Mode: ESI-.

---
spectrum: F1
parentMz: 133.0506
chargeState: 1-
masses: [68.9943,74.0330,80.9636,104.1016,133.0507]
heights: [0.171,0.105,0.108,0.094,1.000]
Best ion formula, uncertain: C5H9O4-. Retention 24.5 min. CE 35.

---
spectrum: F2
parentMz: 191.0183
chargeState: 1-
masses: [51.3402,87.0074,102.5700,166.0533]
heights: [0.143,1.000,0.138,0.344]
Best ion formula, uncertain: C6H7O7-. A better scan would help confirm this. Retention 24.5 min. CE 35.

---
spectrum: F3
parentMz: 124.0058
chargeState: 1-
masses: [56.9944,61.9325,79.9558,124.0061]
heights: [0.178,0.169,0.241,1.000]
Likely inorganic or metal-containing ion. A better scan would help confirm this. Estimated probability 0.78. Retention 24.6 min. CE 35.

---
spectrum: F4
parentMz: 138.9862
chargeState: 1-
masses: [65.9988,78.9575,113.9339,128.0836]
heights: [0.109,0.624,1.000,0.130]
Likely inorganic or metal-containing ion. Estimated probability 0.65. The spectrum may be mixed. Retention 24.6 min. CE 35.

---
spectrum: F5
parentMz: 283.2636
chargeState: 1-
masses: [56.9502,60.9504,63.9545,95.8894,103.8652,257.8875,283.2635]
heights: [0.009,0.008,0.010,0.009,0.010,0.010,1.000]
Best ion formula, uncertain: C18H35O2-. Retention 24.6 min. CE 35.

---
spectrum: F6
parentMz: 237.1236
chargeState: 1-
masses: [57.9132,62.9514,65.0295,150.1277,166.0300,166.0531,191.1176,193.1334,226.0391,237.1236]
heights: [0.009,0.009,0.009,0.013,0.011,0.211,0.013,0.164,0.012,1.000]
Best ion formula, uncertain: C12H17N2O3-. Retention 24.7 min. CE 35.

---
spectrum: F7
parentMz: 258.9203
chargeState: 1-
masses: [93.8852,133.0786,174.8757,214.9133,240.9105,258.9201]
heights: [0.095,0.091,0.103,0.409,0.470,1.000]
Likely inorganic or metal-containing ion. Estimated probability 0.65. Retention 24.7 min. CE 35.

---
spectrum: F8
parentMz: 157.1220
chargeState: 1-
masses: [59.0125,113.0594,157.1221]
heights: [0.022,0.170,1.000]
The ion is C9H17O2-. A better scan would help confirm this. Retention 24.7 min. CE 35.

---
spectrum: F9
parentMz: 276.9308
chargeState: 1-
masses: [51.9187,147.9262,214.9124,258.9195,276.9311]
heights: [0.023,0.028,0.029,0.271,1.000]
Likely inorganic or metal-containing ion. Estimated probability 0.65. Retention 24.8 min. CE 35.

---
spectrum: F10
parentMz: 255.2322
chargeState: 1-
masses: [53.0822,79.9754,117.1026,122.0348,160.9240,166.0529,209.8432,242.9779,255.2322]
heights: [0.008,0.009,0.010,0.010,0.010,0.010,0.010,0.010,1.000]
Best ion formula, uncertain: C16H31O2-. Retention 24.8 min. CE 35.

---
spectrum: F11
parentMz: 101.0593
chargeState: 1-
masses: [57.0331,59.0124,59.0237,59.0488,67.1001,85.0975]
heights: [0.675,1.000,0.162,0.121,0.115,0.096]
Precursor loses C2H2O to 59.0488, C3H6 to 59.0124. Retention 24.9 min. CE 35.

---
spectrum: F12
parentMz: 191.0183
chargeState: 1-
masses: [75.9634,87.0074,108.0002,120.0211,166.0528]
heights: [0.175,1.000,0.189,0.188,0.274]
The ion is C6H7O7-. A better scan would help confirm this. Retention 24.9 min. CE 35.

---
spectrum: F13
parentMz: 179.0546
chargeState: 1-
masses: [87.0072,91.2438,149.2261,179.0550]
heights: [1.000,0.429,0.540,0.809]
Best ion formula, uncertain: C6H11O6-. A better scan would help confirm this. Some main peaks are unassigned, so the spectrum may be mixed. Retention 24.9 min. CE 35.

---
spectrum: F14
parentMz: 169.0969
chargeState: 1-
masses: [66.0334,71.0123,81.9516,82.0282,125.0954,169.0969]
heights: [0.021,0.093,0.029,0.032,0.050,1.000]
The ion is C8H13N2O2-. A better scan would help confirm this. Retention 25.1 min. CE 35.

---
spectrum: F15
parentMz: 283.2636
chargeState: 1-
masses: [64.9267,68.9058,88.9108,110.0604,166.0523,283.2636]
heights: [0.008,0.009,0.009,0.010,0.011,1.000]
The ion is C18H35O2-. Retention 25.1 min. CE 35.

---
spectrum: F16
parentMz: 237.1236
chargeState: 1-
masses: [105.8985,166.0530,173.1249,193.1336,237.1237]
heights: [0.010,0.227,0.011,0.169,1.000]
Best ion formula, uncertain: C12H17N2O3-. Retention 25.1 min. CE 35.

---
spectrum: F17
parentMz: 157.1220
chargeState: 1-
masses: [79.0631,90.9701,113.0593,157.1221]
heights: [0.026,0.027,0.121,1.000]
Best ion formula, uncertain: C9H17O2-. A better scan would help confirm this. Retention 25.2 min. CE 35.

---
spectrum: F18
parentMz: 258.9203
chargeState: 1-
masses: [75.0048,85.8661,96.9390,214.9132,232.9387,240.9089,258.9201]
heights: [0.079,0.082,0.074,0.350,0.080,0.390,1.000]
Likely inorganic or metal-containing ion. Estimated probability 0.65. Retention 25.2 min. CE 35.

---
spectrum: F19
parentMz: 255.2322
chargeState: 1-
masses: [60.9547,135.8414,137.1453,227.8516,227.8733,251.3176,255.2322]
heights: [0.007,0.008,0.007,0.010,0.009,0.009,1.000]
Best ion formula, uncertain: C16H31O2-. Retention 25.2 min. CE 35.

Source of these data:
Source: Mus musculus
Mass spectrometer: Thermo Q Exactive Orbitrap
Treatment: 13C-glucose infusion of dam for 3 hours
Health: diabetic pregnancy (hyperglycemic)
Time: embryonic day 15
Material: fetal brain
Genotype: Akita diabetic dam
Title: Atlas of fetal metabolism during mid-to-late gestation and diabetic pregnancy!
